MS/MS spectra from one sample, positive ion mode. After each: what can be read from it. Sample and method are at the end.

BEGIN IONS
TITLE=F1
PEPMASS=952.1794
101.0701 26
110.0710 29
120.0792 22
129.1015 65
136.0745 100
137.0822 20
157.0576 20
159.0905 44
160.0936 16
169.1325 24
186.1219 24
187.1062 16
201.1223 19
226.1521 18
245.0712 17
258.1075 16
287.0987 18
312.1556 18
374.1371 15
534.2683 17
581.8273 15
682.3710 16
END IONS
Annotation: By mass alone: 169.1325 C9H17N2O+, 159.0905 C10H11N2+, 101.0701 C4H9N2O+. Often a marker: 159.0905 (tryptophan immonium); isomers are possible. tR 5.5 min.

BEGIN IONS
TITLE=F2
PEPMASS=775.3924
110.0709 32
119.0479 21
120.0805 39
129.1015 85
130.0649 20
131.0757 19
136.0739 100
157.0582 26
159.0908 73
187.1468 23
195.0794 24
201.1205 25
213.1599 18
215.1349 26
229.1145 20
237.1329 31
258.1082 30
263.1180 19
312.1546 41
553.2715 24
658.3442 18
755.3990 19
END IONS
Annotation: By mass alone: 159.0908 C10H11N2+, 130.0649 C9H8N+, 120.0805 C8H10N+. Often a marker: 159.0908 (tryptophan immonium), 130.0649 (indole methylene), 120.0805 (phenylalanine immonium); isomers are possible. tR 5.6 min.

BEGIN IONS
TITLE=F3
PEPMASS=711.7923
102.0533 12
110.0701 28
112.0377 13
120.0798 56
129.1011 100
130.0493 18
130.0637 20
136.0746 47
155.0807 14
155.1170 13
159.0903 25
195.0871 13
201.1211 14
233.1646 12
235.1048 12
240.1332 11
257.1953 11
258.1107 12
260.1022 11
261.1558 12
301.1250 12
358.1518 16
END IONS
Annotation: By mass alone: 159.0903 C10H11N2+, 155.1170 C8H15N2O+, 155.0807 C7H11N2O2+, 130.0637 C9H8N+, 130.0493 C5H8NO3+, 120.0798 C8H10N+, 110.0701 C5H8N3+. Often a marker: 159.0903 (tryptophan immonium), 130.0637 (indole methylene), 120.0798 (phenylalanine immonium); isomers are possible. tR 5.4 min.

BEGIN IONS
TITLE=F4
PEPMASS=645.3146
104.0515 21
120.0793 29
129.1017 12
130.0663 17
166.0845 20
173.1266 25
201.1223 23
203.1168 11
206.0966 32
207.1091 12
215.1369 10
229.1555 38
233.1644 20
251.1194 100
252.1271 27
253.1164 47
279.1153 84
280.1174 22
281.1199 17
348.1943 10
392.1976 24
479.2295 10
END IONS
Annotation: By mass alone: 120.0793 C8H10N+. Often a marker: 120.0793 (phenylalanine immonium); isomers are possible. tR 5.4 min.

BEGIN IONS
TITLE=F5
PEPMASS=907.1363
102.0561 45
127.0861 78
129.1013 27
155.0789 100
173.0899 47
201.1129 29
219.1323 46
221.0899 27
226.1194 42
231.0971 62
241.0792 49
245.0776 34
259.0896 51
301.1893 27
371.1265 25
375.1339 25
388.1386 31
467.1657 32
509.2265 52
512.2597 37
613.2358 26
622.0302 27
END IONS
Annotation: By mass alone: 127.0861 C6H11N2O+. tR 3.8 min.

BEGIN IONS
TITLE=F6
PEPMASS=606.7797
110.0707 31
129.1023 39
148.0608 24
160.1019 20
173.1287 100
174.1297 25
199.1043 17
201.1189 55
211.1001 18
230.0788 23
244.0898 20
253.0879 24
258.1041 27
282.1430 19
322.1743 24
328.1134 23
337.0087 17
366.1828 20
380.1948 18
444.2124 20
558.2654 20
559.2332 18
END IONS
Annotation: By mass alone: 148.0608 C6H6N5+, 110.0707 C5H8N3+. Often a marker: 110.0707 (histidine immonium); isomers are possible. tR 3.1 min.

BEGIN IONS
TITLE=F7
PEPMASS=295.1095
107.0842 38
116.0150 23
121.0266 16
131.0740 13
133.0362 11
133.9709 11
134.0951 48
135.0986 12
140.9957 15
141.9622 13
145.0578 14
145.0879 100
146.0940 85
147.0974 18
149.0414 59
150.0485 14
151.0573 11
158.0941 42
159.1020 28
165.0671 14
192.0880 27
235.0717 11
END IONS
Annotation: By mass alone: 134.0951 C9H12N+, 107.0842 C8H11+. tR 5.2 min.

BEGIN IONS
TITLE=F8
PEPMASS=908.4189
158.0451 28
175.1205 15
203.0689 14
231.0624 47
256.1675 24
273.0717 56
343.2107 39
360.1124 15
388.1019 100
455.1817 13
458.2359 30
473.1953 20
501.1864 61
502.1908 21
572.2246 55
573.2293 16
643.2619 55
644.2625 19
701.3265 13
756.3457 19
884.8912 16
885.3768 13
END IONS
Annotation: By mass alone: 158.0451 C7H4N5+. tR 5.3 min.

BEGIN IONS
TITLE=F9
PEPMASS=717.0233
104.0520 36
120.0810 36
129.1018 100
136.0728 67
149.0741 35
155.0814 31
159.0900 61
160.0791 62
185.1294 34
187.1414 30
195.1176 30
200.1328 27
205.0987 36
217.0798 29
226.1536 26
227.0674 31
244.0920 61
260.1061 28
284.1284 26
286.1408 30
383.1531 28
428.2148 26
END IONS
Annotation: By mass alone: 159.0900 C10H11N2+. Often a marker: 159.0900 (tryptophan immonium); isomers are possible. tR 5.4 min.

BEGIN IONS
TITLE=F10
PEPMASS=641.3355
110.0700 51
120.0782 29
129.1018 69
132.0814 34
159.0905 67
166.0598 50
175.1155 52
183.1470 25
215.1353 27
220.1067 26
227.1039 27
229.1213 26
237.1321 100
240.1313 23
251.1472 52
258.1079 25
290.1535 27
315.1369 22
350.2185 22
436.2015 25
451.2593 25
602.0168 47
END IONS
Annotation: By mass alone: 159.0905 C10H11N2+, 110.0700 C5H8N3+. Often a marker: 159.0905 (tryptophan immonium), 110.0700 (histidine immonium); isomers are possible. tR 4.9 min.

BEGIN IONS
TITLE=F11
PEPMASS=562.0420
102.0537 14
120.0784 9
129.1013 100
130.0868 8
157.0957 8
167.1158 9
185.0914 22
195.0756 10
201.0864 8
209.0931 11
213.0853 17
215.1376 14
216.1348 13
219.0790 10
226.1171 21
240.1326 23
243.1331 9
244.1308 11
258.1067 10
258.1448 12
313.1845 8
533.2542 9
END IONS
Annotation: By mass alone: 102.0537 C4H8NO2+. tR 3.6 min.

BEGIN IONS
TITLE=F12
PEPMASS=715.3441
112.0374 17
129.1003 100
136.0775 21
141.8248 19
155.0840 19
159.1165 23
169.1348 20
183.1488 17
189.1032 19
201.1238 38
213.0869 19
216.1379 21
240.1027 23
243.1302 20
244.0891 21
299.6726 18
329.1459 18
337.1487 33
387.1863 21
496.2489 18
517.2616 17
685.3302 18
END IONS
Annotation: Mass differences fit CH2O to 685.3302. By mass alone: 159.1165 C12H15+, 155.0840 C12H11+. tR 5.2 min.

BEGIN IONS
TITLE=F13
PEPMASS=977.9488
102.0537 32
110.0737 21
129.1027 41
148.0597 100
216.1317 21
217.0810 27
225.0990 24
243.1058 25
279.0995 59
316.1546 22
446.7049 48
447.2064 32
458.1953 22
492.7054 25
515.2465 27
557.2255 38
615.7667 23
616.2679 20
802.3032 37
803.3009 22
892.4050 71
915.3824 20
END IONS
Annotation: By mass alone: 148.0597 C5H10NO4+, 102.0537 C4H8NO2+. tR 5.1 min.

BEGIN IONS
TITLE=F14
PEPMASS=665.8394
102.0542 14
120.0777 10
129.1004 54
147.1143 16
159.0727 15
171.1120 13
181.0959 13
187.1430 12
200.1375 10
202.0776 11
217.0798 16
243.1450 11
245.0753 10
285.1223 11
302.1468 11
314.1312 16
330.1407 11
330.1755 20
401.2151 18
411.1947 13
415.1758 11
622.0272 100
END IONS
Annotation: By mass alone: 171.1120 C8H15N2O2+, 102.0542 C4H8NO2+. tR 4.6 min.

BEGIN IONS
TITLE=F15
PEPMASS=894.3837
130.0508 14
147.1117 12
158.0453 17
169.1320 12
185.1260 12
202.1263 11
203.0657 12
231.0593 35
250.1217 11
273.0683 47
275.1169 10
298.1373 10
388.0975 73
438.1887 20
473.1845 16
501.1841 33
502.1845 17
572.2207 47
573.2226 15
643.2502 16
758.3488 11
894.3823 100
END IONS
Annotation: By mass alone: 158.0453 C7H4N5+, 147.1117 C6H15N2O2+. tR 5.2 min.

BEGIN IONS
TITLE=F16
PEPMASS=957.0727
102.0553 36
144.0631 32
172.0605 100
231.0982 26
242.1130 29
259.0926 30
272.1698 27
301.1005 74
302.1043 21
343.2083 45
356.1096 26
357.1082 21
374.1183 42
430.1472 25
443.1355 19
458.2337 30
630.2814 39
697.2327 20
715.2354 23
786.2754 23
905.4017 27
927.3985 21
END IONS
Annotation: Not annotated. tR 4.4 min.

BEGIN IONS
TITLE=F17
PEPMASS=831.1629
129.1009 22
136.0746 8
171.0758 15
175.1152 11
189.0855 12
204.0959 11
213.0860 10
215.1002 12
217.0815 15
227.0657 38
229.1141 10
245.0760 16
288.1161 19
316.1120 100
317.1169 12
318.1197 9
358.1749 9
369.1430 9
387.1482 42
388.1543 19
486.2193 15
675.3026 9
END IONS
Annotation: No confident match or formula. tR 3.8 min.

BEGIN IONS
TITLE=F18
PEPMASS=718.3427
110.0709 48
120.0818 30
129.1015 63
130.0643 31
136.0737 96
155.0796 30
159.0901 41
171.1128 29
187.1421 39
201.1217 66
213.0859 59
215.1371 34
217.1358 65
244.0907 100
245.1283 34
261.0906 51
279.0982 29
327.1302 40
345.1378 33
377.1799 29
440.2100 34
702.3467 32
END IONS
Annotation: By mass alone: 159.0901 C10H11N2+, 130.0643 C9H8N+. Often a marker: 159.0901 (tryptophan immonium), 130.0643 (indole methylene); isomers are possible. tR 5.5 min.

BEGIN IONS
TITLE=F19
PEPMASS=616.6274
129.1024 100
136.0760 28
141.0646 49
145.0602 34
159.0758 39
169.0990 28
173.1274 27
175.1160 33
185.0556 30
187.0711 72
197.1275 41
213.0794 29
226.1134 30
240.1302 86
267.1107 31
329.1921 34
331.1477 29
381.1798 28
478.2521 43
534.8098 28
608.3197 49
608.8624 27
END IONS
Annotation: By mass alone: 173.1274 C8H17N2O2+, 159.0758 C6H11N2O3+, 145.0602 C5H9N2O3+, 141.0646 C6H9N2O2+. tR 3.7 min.

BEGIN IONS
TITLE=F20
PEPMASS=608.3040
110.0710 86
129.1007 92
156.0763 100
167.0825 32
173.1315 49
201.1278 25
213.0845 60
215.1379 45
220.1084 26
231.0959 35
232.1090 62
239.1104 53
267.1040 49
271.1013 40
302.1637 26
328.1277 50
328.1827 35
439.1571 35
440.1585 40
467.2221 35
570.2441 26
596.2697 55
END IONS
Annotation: By mass alone: 173.1315 C13H17+. tR 5.4 min.

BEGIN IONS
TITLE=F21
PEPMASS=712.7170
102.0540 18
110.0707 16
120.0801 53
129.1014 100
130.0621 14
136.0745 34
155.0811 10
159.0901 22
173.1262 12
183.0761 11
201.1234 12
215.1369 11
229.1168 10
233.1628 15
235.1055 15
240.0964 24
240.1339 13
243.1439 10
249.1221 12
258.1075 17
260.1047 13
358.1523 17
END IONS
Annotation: By mass alone: 159.0901 C10H11N2+, 120.0801 C8H10N+, 110.0707 C5H8N3+, 102.0540 C4H8NO2+. Often a marker: 159.0901 (tryptophan immonium), 120.0801 (phenylalanine immonium), 110.0707 (histidine immonium); isomers are possible. tR 5.3 min.

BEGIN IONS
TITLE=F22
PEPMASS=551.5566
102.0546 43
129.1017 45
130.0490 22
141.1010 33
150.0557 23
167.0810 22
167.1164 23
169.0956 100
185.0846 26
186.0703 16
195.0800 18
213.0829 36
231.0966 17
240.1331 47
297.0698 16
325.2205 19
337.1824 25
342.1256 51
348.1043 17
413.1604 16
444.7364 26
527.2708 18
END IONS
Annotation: By mass alone: 130.0490 C5H8NO3+, 102.0546 C4H8NO2+. tR 2.8 min.

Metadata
Sample origin: Homo sapiens
Acquired on: maXis
Material: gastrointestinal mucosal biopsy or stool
Method: aqueous extract, maXis
Title: Human dataset
